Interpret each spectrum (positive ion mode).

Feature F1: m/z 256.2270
81.071 45 C6H9+
83.086 29 C6H11+
95.086 48 C7H11+
97.102 23 C7H13+
107.086 24 C8H11+
109.102 27 C8H13+
121.102 28 C9H13+
133.102 18
135.117 17 C10H15+
203.179 19 C15H23+ (loss of 2 H2O + NH3)
226.235 20
226.736 100
227.238 26
256.229 19 precursor
Tentative composition C15H30NO2+. Confidence 0.71. Observed at 10.2 min.

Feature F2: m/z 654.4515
163.112 5 C11H15O+
175.112 63 C12H15O+
193.123 2
213.091 4 C14H13O2+
225.091 4 C15H13O2+
269.154 69 C18H21O2+
281.154 12 C19H21O2+
319.132 7
325.216 100 C22H29O2+
337.216 25 C23H29O2+
375.194 13
431.259 11 C29H35O3+
487.322 7 C33H43O3+
[M+NH4]+ of C43H56O4; a weak lead is CC(C)(C)c1ccc(O)c(Cc2cc(C(C)(C)C)cc(Cc3cc(C(C)(C)C)cc(Cc4cc(C(C)(C)C)ccc4O)c3O)c2O)c1 or something close to it. Class: Benzene and substituted derivatives. Confidence 0.50. Observed at 11.7 min.
Candidates for C43H56O4 [M+NH4]+, with the chance of each: CC(C)(C)c1ccc(O)c(Cc2cc(C(C)(C)C)cc(Cc3cc(C(C)(C)C)cc(Cc4cc(C(C)(C)C)ccc4O)c3O)c2O)c1, p=0.28; CC(C)(C)c1cc(Cc2ccc(O)c(C(C)(C)C)c2)c(O)c(Cc2cc(C(C)(C)C)cc(Cc3ccc(O)c(C(C)(C)C)c3)c2O)c1, p=0.06; CC(C)(C)c1cc(C(c2ccc(O)c(C(C)(C)C)c2)C(C)(c2ccc(O)c(C(C)(C)C)c2)c2ccc(O)c(C(C)(C)C)c2)ccc1O, p=0.04; none of these, p=0.62

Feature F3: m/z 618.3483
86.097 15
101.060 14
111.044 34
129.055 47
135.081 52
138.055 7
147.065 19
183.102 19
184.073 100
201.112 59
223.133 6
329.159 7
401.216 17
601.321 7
Fragments with one fitting formula: 147.065 C6H11O4+, 138.055 C7H8NO2+, 135.081 C9H11O+, 129.055 C6H9O3+, 111.044 C6H7O2+, 101.060 C5H9O2+, 86.097 C5H12N+. No confident formula. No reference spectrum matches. Observed at 10.2 min.

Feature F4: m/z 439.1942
81.071 17 C6H9+
93.071 13 C7H9+
95.086 21 C7H11+
105.070 14 C8H9+
107.086 15 C8H11+
109.102 15 C8H13+
119.086 13 C9H11+
121.102 13 C9H13+
133.102 16
145.101 13
157.101 15
182.058 20 C9H10O4+•
379.173 69 C18H28NaO7+ (loss of C2H4O2)
439.197 100 precursor
Tentative composition C20H32NaO9+. A better scan would help confirm this. Confidence 0.78. Observed at 10.1 min.

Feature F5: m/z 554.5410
81.071 100 C6H9+
84.081 10 C5H10N+
95.086 27 C7H11+
107.086 10 C8H11+
112.112 23 C7H14N+
121.102 10 C9H13+
126.128 14 C8H16N+
137.133 14 C10H17+
143.154 22 C8H19N2+
197.202 11 C12H25N2+
276.269 67 C19H34N+
279.280 83 C18H35N2+
333.326 11
554.540 49 precursor
Tentative composition C37H68N3+. Confidence 0.57. Observed at 7.8 min.

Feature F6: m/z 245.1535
109.065 13 C7H9O+
135.117 27 C10H15+
145.101 13
153.127 20 C10H17O+ (loss of C6H4O)
157.101 15
161.096 13 C11H13O+ (loss of C5H8O)
171.117 13 C13H15+ (loss of C3H6O2)
175.075 13 C11H11O2+ (loss of C5H10)
185.133 17 C14H17+ (loss of C2H4O2)
199.148 26 C15H19+ (loss of CH2O2)
203.106 14 C13H15O2+ (loss of C3H6)
227.144 18 C16H19O+ (loss of H2O)
231.159 29
245.154 100 precursor
The ion is C16H21O2+. Confidence 0.99. Observed at 10.1 min.

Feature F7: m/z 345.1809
98.061 29 C5H8NO+
135.081 100 C9H11O+
157.102 30
185.096 76 C13H13O+
186.100 99
203.127 22
234.113 44 C13H16NO3+
267.139 17 C18H19O2+ (loss of CH6N2O2)
274.167 20
281.154 25
285.149 22 C18H21O3+ (loss of CH4N2O)
292.179 21 C16H24N2O3+•
299.164 32
327.159 34
C19H25N2O4+; most likely C19H24N2O4 as [M+H]+. No structure assigned. Confidence 0.77. Observed at 8.1 min.

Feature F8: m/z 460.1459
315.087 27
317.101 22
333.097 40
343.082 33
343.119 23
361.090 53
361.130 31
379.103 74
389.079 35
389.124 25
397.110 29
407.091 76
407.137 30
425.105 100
No confident formula. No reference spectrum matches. Observed at 0.7 min.

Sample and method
Source given for the study: environmental samples
Acquired on: Q Exactive
Preparation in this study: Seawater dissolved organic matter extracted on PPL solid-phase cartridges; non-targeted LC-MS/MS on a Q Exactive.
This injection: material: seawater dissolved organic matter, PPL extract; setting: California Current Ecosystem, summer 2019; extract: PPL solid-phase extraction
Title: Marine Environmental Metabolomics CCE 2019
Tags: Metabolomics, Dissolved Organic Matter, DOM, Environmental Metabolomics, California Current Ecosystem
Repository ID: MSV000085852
